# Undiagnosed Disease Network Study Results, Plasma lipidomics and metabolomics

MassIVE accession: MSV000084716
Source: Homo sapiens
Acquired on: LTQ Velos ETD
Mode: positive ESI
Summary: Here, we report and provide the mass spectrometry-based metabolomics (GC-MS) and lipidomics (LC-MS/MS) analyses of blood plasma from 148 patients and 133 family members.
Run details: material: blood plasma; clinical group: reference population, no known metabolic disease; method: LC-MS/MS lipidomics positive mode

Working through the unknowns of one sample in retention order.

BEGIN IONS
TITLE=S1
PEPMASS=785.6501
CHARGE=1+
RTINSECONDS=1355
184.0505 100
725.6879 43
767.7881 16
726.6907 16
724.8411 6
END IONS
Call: Tentatively the lipid SM 40:2;O2 (C45H89N2O6P, [M+H]+).
Peak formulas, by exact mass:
184.0505: C12H8O2+•

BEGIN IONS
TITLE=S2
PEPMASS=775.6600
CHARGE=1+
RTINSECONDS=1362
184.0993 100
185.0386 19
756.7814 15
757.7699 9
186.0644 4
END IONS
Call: Tentatively the lipid PE-Cer 42:1;O2 (C44H89N2O6P, [M+H]+). What was isolated is the M+2 isotope of that ion.

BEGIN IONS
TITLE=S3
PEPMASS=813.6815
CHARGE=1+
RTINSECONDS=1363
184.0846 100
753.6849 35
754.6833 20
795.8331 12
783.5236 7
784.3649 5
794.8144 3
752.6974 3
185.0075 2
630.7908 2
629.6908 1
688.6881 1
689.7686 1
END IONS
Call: Tentatively the lipid SM 42:2;O2 (C47H93N2O6P, [M+H]+).
Peak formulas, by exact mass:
754.6833: C46H93NO4P+

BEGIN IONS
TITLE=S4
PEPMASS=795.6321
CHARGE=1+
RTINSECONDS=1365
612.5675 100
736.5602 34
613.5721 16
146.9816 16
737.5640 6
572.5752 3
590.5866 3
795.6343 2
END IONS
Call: Ion C44H89N2NaO6P+, likely [M+Na]+ of C44H89N2O6P; structure open. Likely class: Sphingolipids.
Peak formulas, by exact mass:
795.6343: C44H89N2NaO6P+ (precursor)
736.5602: C41H80NNaO6P+
146.9816: C2H5NaO4P+

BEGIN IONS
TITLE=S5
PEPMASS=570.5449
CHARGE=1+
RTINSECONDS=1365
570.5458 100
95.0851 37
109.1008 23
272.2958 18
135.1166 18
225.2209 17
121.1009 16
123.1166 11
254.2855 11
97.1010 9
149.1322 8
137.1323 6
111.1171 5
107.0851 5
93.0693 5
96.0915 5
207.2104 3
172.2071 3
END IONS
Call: Best ion formula, uncertain: C35H72NO4+. A better scan would help confirm this.
Peak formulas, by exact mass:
570.5458: C35H72NO4+ (precursor)
225.2209: C15H29O+
207.2104: C15H27+
149.1322: C11H17+
137.1323: C10H17+
135.1166: C10H15+
123.1166: C9H15+
121.1009: C9H13+
111.1171: C8H15+
109.1008: C8H13+
107.0851: C8H11+
97.1010: C7H13+
95.0851: C7H11+
93.0693: C7H9+

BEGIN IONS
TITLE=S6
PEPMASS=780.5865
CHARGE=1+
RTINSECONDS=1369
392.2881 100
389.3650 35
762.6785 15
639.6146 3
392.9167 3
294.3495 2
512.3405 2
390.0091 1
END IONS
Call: The ion is C45H83NO7P+. A better scan would help confirm this. Some main peaks are unassigned, so the spectrum may be mixed.

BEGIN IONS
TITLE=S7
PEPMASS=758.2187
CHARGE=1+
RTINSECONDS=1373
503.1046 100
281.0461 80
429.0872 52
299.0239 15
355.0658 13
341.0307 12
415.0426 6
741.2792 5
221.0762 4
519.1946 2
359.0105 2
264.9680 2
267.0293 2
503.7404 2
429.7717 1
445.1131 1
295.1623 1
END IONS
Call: Likely siloxane background ion.

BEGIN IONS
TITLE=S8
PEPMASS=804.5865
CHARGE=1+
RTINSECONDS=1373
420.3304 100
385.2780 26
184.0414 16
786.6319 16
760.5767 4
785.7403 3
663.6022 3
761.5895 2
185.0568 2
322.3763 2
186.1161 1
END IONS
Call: The ion is C47H83NO7P+. A better scan would help confirm this.

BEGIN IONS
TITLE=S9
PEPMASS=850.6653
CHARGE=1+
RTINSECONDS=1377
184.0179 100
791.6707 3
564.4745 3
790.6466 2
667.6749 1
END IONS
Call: Best ion formula, uncertain: C50H93NO7P+. Some main peaks are unassigned, so the spectrum may be mixed.

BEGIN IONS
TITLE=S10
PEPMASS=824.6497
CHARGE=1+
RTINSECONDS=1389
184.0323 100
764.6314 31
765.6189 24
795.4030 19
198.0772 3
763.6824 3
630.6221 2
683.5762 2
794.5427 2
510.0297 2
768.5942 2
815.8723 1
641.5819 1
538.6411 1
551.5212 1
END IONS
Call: Best ion formula, uncertain: C48H91NO7P+. A better scan would help confirm this.

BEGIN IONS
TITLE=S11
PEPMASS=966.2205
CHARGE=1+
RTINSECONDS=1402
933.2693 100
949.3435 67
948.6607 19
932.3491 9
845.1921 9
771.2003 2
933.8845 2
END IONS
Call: Likely siloxane background ion. A better scan would help confirm this.

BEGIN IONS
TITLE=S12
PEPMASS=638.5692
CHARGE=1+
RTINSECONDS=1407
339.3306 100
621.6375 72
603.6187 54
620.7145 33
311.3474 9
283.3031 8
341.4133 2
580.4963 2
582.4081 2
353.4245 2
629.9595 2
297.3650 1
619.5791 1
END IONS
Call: The ion is C39H76NO5+. A better scan would help confirm this. Some main peaks are unassigned, so the spectrum may be mixed.

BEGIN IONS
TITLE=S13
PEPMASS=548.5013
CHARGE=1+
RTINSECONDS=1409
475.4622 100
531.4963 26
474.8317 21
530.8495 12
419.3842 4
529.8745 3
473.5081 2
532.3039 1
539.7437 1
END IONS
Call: The ion is C35H66NO3+. A better scan would help confirm this. Some main peaks are unassigned, so the spectrum may be mixed.

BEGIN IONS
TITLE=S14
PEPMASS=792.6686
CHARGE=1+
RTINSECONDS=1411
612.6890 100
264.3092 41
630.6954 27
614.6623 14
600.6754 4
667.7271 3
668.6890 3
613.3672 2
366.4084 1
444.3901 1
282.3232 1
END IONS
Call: Best ion formula, uncertain: C48H90NO7+. A better scan would help confirm this. Some main peaks are unassigned, so the spectrum may be mixed.

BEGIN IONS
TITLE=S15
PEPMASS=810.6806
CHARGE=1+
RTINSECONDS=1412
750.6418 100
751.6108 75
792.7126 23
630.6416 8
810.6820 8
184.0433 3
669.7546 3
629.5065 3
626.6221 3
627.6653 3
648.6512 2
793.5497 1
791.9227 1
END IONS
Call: Best ion formula, uncertain: C48H92NO8+. A better scan would help confirm this.
